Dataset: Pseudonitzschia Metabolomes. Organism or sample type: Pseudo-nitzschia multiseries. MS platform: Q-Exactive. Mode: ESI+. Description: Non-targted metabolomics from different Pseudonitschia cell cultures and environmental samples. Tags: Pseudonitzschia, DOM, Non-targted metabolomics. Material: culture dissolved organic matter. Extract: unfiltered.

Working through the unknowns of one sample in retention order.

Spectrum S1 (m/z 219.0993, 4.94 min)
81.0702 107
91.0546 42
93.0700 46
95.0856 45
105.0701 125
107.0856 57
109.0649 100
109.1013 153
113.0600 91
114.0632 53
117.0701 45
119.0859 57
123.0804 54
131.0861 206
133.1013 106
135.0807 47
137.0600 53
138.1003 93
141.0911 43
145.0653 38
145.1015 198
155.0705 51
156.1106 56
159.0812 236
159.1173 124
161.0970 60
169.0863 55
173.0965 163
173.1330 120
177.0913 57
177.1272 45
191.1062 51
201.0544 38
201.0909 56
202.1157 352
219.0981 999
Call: Ion C11H16NaO3+, likely [M+Na]+ of C11H16O3; structure open. Confidence 0.73.
Peaks: 81.0702: C6H9+; 91.0546: C7H7+; 93.0700: C7H9+; 95.0856: C7H11+; 105.0701: C8H9+; 107.0856: C8H11+; 109.0649: C7H9O+; 109.1013: C8H13+; 113.0600: C6H9O2+; 117.0701: C9H9+; 119.0859: C9H11+; 123.0804: C8H11O+ (C3H5NaO2 lost); 131.0861: C10H11+ (CH5NaO3 lost); 133.1013: C10H13+ (CH3NaO3 lost); 135.0807: C9H11O+ (C2H5NaO2 lost); 137.0600: C8H9O2+ (C3H7NaO lost); 141.0911: C8H13O2+ (C3H3NaO lost); 145.0653: C10H9O+ (CH7NaO2 lost); 145.1015: C11H13+ (H3NaO3 lost); 155.0705: C8H11O3+ (C3H5Na lost); 159.0812: C11H11O+ (H5NaO2 lost); 161.0970: C11H13O+ (H3NaO2 lost); 169.0863: C9H13O3+ (C2H3Na lost); 177.0913: C11H13O2+ (H3NaO lost); 219.0981: C11H16NaO3+ precursor

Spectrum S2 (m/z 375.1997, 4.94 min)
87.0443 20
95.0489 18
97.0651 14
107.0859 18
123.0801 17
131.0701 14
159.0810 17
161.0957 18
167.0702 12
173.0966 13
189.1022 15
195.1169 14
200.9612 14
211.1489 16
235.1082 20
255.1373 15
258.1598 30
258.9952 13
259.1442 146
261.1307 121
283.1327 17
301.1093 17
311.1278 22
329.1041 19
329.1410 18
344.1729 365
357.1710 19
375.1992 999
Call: Best ion formula, uncertain: C16H32NaO8+. This ion alone may not settle the call.

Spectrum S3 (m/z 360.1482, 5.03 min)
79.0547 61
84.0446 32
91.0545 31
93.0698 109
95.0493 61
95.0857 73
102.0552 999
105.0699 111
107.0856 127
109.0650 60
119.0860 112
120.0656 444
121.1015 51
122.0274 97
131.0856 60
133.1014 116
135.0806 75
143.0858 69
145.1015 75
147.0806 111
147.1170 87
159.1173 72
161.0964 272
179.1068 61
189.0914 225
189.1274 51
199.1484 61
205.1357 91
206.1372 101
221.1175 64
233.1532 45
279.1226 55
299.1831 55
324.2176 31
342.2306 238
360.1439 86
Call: Tentative formulas, best first: C16H26NO6S+ (86% of fragment height). Fragments with one fitting formula: 159.1173 C12H15+, 147.1170 C11H15+, 145.1015 C11H13+, 143.0858 C11H11+, 135.0806 C9H11O+, 133.1014 C10H13+, 131.0856 C10H11+, 121.1015 C9H13+, 120.0656 C4H10NO3+, 119.0860 C9H11+, 109.0650 C7H9O+, 107.0856 C8H11+, 105.0699 C8H9+, 102.0552 C4H8NO2+, 95.0857 C7H11+, 95.0493 C6H7O+, 93.0698 C7H9+, 79.0547 C6H7+.

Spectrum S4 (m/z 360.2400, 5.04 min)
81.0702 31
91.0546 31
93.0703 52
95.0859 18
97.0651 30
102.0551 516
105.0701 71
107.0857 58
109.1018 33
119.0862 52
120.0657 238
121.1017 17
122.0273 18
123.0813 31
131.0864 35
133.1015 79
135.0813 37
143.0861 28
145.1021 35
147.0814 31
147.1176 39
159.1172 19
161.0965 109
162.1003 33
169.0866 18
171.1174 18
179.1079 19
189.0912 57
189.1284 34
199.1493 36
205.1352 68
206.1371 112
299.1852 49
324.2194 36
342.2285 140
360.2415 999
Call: Losses from the precursor: H2O to 342.2285. Fragments with one fitting formula: 147.1176 C11H15+, 145.1021 C11H13+, 143.0861 C11H11+, 135.0813 C9H11O+, 133.1015 C10H13+, 131.0864 C10H11+, 123.0813 C8H11O+, 120.0657 C4H10NO3+, 119.0862 C9H11+, 109.1018 C8H13+, 107.0857 C8H11+, 105.0701 C8H9+, 102.0551 C4H8NO2+, 97.0651 C6H9O+, 93.0703 C7H9+, 91.0546 C7H7+, 81.0702 C6H9+.

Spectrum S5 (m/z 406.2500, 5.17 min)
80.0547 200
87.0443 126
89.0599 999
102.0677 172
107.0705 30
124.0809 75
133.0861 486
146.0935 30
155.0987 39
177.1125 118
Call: Fragments with one fitting formula: 133.0861 C6H13O3+, 89.0599 C4H9O2+, 87.0443 C4H7O2+. Possible markers: 133.0861 (polyethylene glycol unit), 89.0599 (polyethylene glycol unit).

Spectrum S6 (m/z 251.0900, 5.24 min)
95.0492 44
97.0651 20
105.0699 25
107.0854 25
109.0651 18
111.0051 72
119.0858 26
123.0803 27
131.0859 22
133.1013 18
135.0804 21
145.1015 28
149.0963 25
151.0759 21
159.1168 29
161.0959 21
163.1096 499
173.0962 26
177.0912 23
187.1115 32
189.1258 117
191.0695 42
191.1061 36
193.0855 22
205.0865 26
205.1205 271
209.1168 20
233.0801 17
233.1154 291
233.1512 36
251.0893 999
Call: Ion C11H16NaO5+, likely [M+Na]+ of C11H16O5; structure open.

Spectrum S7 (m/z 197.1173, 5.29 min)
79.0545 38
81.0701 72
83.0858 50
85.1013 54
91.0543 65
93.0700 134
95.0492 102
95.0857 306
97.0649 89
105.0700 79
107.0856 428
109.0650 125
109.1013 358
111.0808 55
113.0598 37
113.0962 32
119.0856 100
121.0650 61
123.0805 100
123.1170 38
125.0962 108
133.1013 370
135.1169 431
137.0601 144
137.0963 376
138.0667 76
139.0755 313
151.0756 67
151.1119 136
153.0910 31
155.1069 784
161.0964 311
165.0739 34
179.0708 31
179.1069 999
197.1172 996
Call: [M+H]+ of C11H16O3; best candidate, uncertain: Loliolide, CC1(C)CC(O)CC2(C)OC(=O)C=C12. Confidence 0.54.
Chance of each structure for C11H16O3 [M+H]+: Loliolide, CC1(C)CC(O)CC2(C)OC(=O)C=C12 0.54; 2-acetyl-4,4,6-trimethylcyclohexane-1,3-dione, CC(=O)C1C(=O)C(C)CC(C)(C)C1=O 0.03; something else 0.43
Peaks: 81.0701: C6H9+; 83.0858: C6H11+; 85.1013: C6H13+; 91.0543: C7H7+; 93.0700: C7H9+; 95.0492: C6H7O+; 95.0857: C7H11+; 97.0649: C6H9O+; 105.0700: C8H9+ (C3H8O3 lost); 107.0856: C8H11+ (C3H6O3 lost); 109.0650: C7H9O+ (C4H8O2 lost); 109.1013: C8H13+ (C3H4O3 lost); 111.0808: C7H11O+ (C4H6O2 lost); 119.0856: C9H11+ (C2H6O3 lost); 121.0650: C8H9O+ (C3H8O2 lost); 123.0805: C8H11O+ (C3H6O2 lost); 125.0962: C8H13O+ (C3H4O2 lost); 133.1013: C10H13+ (CH2O2 + H2O lost); 135.1169: C10H15+ (CH2O3 lost); 137.0601: C8H9O2+ (C3H8O lost); 137.0963: C9H13O+ (C2H4O2 lost); 139.0755: C8H11O2+ (C3H6O lost); 151.0756: C9H11O2+ (C2H6O lost); 151.1119: C10H15O+ (CH2O2 lost); 155.1069: C9H15O2+ (C2H2O lost); 161.0964: C11H13O+ (2 H2O lost); 179.1069: C11H15O2+ (H2O lost); 197.1172: C11H17O3+ precursor

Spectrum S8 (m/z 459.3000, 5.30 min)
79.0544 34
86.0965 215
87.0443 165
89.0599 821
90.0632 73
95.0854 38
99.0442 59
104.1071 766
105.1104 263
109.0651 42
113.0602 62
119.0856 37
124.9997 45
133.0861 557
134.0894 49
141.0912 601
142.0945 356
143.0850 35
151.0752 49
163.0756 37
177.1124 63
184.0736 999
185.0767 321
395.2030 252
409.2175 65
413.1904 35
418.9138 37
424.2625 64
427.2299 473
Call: Fragments with one fitting formula: 141.0912 C8H13O2+, 133.0861 C6H13O3+, 113.0602 C6H9O2+, 104.1071 C5H14NO+, 99.0442 C5H7O2+, 89.0599 C4H9O2+, 87.0443 C4H7O2+, 86.0965 C5H12N+. Possible markers: 133.0861 (polyethylene glycol unit), 104.1071 (choline), 89.0599 (polyethylene glycol unit).

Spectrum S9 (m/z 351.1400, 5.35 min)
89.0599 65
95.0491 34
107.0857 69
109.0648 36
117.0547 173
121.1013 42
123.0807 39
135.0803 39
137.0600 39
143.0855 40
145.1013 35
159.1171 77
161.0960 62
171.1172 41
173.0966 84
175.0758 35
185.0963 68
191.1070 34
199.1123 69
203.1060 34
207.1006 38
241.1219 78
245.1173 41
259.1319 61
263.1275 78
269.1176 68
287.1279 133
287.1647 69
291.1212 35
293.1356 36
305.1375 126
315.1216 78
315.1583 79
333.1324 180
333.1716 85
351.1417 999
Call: Fragments with one fitting formula: 171.1172 C13H15+, 159.1171 C12H15+, 145.1013 C11H13+, 143.0855 C11H11+, 123.0807 C8H11O+, 121.1013 C9H13+, 117.0547 C5H9O3+, 109.0648 C7H9O+, 107.0857 C8H11+, 95.0491 C6H7O+, 89.0599 C4H9O2+. Possible markers: 89.0599 (polyethylene glycol unit).

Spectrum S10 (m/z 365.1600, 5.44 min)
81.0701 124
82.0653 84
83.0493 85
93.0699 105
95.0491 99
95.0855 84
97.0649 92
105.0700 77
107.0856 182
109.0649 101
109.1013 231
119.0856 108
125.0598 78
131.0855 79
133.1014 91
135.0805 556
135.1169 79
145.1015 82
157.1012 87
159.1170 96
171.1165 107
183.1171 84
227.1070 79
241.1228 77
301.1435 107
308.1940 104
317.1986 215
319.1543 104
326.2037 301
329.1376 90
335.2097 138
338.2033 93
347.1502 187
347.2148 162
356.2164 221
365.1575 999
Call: Losses from the precursor: H2O to 347.1502, CH2O2 to 319.1543, CH2O2 + H2O to 301.1435. Fragments with one fitting formula: 171.1165 C13H15+, 159.1170 C12H15+, 157.1012 C12H13+, 145.1015 C11H13+, 135.1169 C10H15+, 135.0805 C9H11O+, 133.1014 C10H13+, 131.0855 C10H11+, 125.0598 C7H9O2+, 119.0856 C9H11+, 109.1013 C8H13+, 109.0649 C7H9O+, 107.0856 C8H11+, 105.0700 C8H9+, 97.0649 C6H9O+, 95.0855 C7H11+, 95.0491 C6H7O+, 93.0699 C7H9+, 83.0493 C5H7O+, 82.0653 C5H8N+, 81.0701 C6H9+.

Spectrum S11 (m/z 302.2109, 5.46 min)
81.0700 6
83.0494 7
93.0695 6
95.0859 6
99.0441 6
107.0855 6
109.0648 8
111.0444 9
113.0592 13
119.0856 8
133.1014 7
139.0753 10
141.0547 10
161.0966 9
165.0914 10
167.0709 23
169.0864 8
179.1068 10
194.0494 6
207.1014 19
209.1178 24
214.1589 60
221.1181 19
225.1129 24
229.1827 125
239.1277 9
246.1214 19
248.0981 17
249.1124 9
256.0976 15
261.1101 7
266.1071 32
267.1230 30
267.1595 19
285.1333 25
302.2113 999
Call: Tentative formulas, best first: C19H28NO2+ (37% of fragment height). Fragments with one fitting formula: 133.1014 C10H13+, 119.0856 C9H11+, 111.0444 C6H7O2+, 109.0648 C7H9O+, 95.0859 C7H11+, 93.0695 C7H9+, 83.0494 C5H7O+.

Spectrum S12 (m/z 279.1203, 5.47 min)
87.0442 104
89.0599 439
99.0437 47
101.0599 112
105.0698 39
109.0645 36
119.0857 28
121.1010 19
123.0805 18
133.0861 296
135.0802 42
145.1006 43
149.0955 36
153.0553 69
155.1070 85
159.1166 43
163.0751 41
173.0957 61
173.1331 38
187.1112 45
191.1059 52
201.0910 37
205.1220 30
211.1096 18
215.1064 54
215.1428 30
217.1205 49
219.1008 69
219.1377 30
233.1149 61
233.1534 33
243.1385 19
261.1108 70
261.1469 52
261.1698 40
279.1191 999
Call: Ion C13H20NaO5+, likely [M+Na]+ of C13H20O5; structure open. Confidence 0.88.
Peaks: 87.0442: C4H7O2+; 89.0599: C4H9O2+; 99.0437: C5H7O2+; 101.0599: C5H9O2+; 105.0698: C8H9+; 109.0645: C7H9O+; 119.0857: C9H11+; 121.1010: C9H13+; 123.0805: C8H11O+; 133.0861: C6H13O3+; 135.0802: C9H11O+; 145.1006: C11H13+; 149.0955: C10H13O+; 153.0553: C8H9O3+; 155.1070: C9H15O2+; 159.1166: C12H15+; 163.0751: C10H11O2+; 173.0957: C12H13O+; 187.1112: C13H15O+ (H5NaO4 lost); 201.0910: C13H13O2+ (H7NaO3 lost); 205.1220: C13H17O2+ (H3NaO3 lost); 217.1205: C12H18NaO2+ (CH2O3 lost); 233.1149: C12H18NaO3+ (CH2O2 lost); 261.1108: C13H18NaO4+ (H2O lost); 279.1191: C13H20NaO5+ precursor

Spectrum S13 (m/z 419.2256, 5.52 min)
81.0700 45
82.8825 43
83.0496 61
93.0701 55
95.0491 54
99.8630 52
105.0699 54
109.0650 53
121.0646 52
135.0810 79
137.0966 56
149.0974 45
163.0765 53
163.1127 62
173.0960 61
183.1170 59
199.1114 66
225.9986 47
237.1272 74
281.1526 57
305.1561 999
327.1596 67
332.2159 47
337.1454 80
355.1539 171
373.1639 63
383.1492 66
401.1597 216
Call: Fragments with one fitting formula: 163.1127 C11H15O+, 137.0966 C9H13O+, 135.0810 C9H11O+, 109.0650 C7H9O+, 105.0699 C8H9+, 95.0491 C6H7O+, 93.0701 C7H9+, 83.0496 C5H7O+.

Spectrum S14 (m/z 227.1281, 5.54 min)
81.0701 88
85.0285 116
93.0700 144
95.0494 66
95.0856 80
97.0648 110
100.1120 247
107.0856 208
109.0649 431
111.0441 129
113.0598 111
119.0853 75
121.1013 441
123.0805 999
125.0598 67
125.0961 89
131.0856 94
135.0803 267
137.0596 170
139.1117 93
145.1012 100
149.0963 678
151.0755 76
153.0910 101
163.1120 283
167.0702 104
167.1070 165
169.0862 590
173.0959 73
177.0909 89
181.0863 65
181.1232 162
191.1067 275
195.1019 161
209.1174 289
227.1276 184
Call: Ion C12H19O4+, likely [M+H]+ of C12H18O4; structure open. Confidence 0.84.
Peaks: 81.0701: C6H9+; 85.0285: C4H5O2+; 93.0700: C7H9+; 95.0494: C6H7O+; 95.0856: C7H11+; 97.0648: C6H9O+; 107.0856: C8H11+; 109.0649: C7H9O+; 111.0441: C6H7O2+; 113.0598: C6H9O2+; 119.0853: C9H11+; 121.1013: C9H13+; 123.0805: C8H11O+; 125.0598: C7H9O2+; 125.0961: C8H13O+; 131.0856: C10H11+ (C2H8O4 lost); 135.0803: C9H11O+ (C3H8O3 lost); 137.0596: C8H9O2+ (C4H10O2 lost); 139.1117: C9H15O+ (C3H4O3 lost); 145.1012: C11H13+ (CH6O4 lost); 149.0963: C10H13O+ (C2H6O3 lost); 151.0755: C9H11O2+ (C3H8O2 lost); 153.0910: C9H13O2+ (C3H6O2 lost); 163.1120: C11H15O+ (CH2O2 + H2O lost); 167.0702: C9H11O3+ (C3H8O lost); 167.1070: C10H15O2+ (C2H4O2 lost); 169.0862: C9H13O3+ (C3H6O lost); 173.0959: C12H13O+ (3 H2O lost); 177.0909: C11H13O2+ (CH6O2 lost); 181.0863: C10H13O3+ (C2H6O lost); 181.1232: C11H17O2+ (CH2O2 lost); 191.1067: C12H15O2+ (2 H2O lost); 195.1019: C11H15O3+ (CH4O lost); 209.1174: C12H17O3+ (H2O lost); 227.1276: C12H19O4+ precursor

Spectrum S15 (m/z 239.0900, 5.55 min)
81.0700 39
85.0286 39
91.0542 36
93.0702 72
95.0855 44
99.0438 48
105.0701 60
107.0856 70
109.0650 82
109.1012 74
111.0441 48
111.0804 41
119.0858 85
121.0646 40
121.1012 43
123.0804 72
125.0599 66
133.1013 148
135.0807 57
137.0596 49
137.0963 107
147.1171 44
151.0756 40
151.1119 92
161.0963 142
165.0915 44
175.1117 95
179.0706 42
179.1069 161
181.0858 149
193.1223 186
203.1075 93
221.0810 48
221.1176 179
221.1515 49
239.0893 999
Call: Best ion formula, uncertain: C10H16NaO5+. This spectrum alone may not be enough to confirm it. Confidence 0.53.
Peaks: 81.0700: C6H9+; 85.0286: C4H5O2+; 91.0542: C7H7+; 93.0702: C7H9+; 95.0855: C7H11+; 99.0438: C5H7O2+; 105.0701: C8H9+; 107.0856: C8H11+; 109.0650: C7H9O+; 109.1012: C8H13+; 111.0441: C6H7O2+; 111.0804: C7H11O+; 119.0858: C9H11+; 121.0646: C8H9O+; 121.1012: C9H13+; 123.0804: C8H11O+; 125.0599: C7H9O2+; 135.0807: C9H11O+; 137.0596: C8H9O2+; 137.0963: C9H13O+; 151.0756: C9H11O2+ (CH5NaO3 lost); 165.0915: C10H13O2+ (H3NaO3 lost); 179.0706: C10H11O3+ (H5NaO2 lost); 181.0858: C10H13O3+ (H3NaO2 lost); 239.0893: C10H16NaO5+ precursor

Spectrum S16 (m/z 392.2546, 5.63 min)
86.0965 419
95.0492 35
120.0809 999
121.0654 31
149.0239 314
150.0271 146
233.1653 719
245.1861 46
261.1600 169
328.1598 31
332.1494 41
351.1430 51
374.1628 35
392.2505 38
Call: Tentatively Phe-Leu-Ile, CCC(C)C(NC(=O)C(CC(C)C)NC(=O)C(N)Cc1ccccc1)C(=O)O or a related isomer (C21H33N3O4, [M+H]+). Class: Polypeptides. Confidence 0.52.
Peaks: 86.0965: C5H12N+; 120.0809: C8H10N+; 149.0239: C8H5O3+; 233.1653: C14H21N2O+; 245.1861: C12H25N2O3+; 261.1600: C15H21N2O2+; 392.2505: C21H34N3O4+ precursor
